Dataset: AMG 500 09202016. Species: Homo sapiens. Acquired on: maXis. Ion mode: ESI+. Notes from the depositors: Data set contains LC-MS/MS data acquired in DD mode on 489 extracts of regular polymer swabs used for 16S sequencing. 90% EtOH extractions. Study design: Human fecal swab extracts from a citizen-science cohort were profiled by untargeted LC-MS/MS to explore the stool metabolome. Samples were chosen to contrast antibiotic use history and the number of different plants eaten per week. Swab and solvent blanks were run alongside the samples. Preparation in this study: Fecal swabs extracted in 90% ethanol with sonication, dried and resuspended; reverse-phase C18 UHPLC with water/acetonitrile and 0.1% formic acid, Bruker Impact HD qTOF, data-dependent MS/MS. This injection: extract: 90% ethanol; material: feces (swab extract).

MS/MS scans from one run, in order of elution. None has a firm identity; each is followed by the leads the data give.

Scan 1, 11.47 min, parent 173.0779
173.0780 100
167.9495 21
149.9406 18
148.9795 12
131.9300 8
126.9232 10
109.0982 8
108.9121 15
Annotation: Likely inorganic or metal-containing ion. This scan alone may not settle the call.

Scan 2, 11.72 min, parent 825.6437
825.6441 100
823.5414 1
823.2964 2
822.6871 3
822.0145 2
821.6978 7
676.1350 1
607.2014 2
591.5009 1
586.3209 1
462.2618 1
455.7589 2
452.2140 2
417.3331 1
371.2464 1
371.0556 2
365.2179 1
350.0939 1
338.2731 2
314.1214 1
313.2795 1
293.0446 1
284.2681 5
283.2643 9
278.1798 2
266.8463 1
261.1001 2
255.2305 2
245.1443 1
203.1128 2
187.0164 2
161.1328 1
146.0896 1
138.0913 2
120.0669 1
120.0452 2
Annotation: Small ions: 161.1328 C12H17+, 138.0913 C8H12NO+.

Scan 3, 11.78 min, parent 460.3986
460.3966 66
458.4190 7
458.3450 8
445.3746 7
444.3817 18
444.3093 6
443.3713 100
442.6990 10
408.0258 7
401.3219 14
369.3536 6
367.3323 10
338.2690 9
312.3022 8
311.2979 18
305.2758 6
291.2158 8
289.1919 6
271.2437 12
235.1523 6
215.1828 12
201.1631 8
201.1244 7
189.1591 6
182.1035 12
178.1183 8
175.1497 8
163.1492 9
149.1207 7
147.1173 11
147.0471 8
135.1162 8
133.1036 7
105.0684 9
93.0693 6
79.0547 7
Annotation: Neutral losses: NH3 to 443.3713. Small ions: 147.1173 C11H15+, 79.0547 C6H7+.

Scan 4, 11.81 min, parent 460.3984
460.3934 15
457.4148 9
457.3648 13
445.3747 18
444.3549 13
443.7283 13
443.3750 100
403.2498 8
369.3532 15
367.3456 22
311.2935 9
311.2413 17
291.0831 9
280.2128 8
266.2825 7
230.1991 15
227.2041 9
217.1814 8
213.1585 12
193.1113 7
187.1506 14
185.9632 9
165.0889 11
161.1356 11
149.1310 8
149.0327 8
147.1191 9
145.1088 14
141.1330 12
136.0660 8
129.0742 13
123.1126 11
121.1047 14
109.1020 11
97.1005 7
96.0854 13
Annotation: Best ion formula, uncertain: C26H54NO5+. This scan alone may not settle the call.

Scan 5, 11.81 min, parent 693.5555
693.5464 6
691.5626 6
690.5468 5
674.5482 6
651.4972 6
592.4733 5
591.4426 4
563.0266 6
554.5350 5
553.5365 34
552.5345 100 C35H70NO3+
551.5624 7
551.5092 5
550.5551 24 C36H72NO2+
535.5236 9
534.5236 10 C35H68NO2+
456.4117 4
426.3986 4
326.3091 10
309.7873 5
308.2968 5
298.2754 7
294.2744 5
284.2914 8
280.2614 7
266.2847 6 C18H36N+
254.1559 5
234.0284 5
139.1488 5 C10H19+
136.0747 5
131.0860 6 C10H11+
127.0480 6
123.1209 7
115.0517 5
95.0850 8 C7H11+
81.0688 6
Annotation: Tentatively the lipid PE-Cer 35:0;O3 (C37H77N2O7P, [M+H]+). This scan alone may not settle the call.

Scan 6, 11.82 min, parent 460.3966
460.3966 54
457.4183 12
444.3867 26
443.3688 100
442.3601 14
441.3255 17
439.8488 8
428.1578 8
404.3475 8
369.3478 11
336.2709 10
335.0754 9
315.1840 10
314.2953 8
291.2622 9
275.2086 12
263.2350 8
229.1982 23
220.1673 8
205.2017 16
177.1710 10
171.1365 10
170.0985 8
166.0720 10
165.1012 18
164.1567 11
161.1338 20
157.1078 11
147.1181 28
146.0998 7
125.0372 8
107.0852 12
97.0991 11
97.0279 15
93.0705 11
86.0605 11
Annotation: Best ion formula, uncertain: C30H54NS+. This scan alone may not settle the call.

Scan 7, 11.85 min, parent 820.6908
820.6889 17 C46H94NO10+ (precursor)
312.2969 3
311.2945 5 C20H39O2+
285.2697 4
284.2666 19
283.2629 100 C18H35O2+
255.2318 4 C16H31O2+
Annotation: Best ion formula, uncertain: C46H94NO10+.
Chance of each structure for C46H90O10 [M+NH4]+: CCCCCCCCCCCCCCCC(=O)OCCOCCOCCOCCOCCOCCOCCOC(=O)CCCCCCCCCCCCCCC (0.41); other (0.59)

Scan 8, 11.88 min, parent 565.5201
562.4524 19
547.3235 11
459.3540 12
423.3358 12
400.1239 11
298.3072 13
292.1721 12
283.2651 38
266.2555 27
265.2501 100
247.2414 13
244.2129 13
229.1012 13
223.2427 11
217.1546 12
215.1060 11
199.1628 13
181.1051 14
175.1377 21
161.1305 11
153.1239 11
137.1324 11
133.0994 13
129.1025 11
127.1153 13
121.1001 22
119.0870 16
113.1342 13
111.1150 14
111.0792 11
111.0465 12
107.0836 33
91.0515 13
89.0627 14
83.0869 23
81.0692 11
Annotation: Small ions: 137.1324 C10H17+, 129.1025 C6H13N2O+.

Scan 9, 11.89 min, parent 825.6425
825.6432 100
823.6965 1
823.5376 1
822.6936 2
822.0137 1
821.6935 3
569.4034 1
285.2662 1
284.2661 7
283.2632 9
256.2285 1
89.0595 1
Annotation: Best ion formula, uncertain: C46H90NaO10+.

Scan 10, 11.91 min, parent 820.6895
820.6887 24 C46H94NO10+ (precursor)
311.2931 6
285.2670 3
284.2673 20
283.2632 100 C18H35O2+
255.2325 6 C16H31O2+
Annotation: Best ion formula, uncertain: C46H94NO10+.
Chance of each structure for C46H90O10 [M+NH4]+: CCCCCCCCCCCCCCCC(=O)OCCOCCOCCOCCOCCOCCOCCOC(=O)CCCCCCCCCCCCCCC (0.41); other (0.59)

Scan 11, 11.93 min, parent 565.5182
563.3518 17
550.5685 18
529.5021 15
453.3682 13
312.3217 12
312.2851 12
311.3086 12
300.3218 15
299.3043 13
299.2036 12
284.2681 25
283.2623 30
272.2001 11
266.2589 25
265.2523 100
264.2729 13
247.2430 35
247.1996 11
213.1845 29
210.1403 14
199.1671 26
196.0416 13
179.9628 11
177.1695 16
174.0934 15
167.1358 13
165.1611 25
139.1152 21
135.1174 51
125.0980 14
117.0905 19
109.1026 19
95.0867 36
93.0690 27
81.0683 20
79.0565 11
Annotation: Best ion formula, uncertain: C36H69O4+.

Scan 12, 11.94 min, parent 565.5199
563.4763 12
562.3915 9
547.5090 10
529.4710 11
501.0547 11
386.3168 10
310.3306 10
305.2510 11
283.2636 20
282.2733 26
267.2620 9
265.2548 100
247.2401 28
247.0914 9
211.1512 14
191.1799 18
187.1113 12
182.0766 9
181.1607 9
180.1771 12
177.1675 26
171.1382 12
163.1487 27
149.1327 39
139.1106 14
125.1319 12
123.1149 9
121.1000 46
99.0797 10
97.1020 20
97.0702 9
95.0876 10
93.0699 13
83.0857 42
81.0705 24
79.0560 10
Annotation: Ion formula C36H69O4+; adduct and structure open.

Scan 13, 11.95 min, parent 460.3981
460.3952 50 C30H54NS+ (precursor)
457.4261 6
444.3669 14 C29H50NS+
443.3722 100 C30H51S+
424.2951 10
408.3585 6
404.3155 6
402.3338 5
385.2729 7
378.8610 7
370.3535 7
369.3440 15
367.3349 6
321.1346 5
315.3253 8
299.0679 5
237.0940 5
207.2145 12
205.2013 7
201.1736 8
193.1040 12 C12H17S+
175.1453 9
164.8051 7
161.1288 18
159.1162 8 C12H15+
149.1015 11
147.1144 13
135.1158 24
126.0943 10
125.1316 8
123.1144 5
119.0833 6
107.0807 5
98.9845 5
95.0846 8
91.0530 13
Annotation: Best ion formula, uncertain: C30H54NS+. This scan alone may not settle the call.
Chance of each structure for C30H53NS [M+H]+: CC(C)CCCC(C)C1CCC2C3CCC4CC5(CCC4(C)C3CCC12C)NCCCS5 (0.10); CC(C)CCCC(C)C1CCC2C3CC=C4CC(SCCCN)CCC4(C)C3CCC12C (in silico) (0.04); other (0.86)

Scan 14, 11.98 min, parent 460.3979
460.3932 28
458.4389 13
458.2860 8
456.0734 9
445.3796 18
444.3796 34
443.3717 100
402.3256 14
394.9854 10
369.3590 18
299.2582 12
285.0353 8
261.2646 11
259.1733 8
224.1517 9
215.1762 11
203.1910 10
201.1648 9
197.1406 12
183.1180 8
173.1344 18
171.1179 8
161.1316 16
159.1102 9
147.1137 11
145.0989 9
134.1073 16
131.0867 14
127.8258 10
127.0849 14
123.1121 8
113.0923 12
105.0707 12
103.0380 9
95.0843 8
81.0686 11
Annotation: Best ion formula, uncertain: C30H54NS+. This scan alone may not settle the call.

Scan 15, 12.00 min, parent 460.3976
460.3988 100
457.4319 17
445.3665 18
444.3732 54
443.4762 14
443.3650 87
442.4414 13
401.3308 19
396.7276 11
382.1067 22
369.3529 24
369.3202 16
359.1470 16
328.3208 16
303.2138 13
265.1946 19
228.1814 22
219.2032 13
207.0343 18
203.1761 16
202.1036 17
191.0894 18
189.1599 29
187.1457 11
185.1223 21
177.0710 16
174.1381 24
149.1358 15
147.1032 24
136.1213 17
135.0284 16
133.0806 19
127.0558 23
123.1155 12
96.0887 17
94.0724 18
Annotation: Best ion formula, uncertain: C30H54NS+. This scan alone may not settle the call. Some main peaks are unassigned, so the spectrum may be mixed.
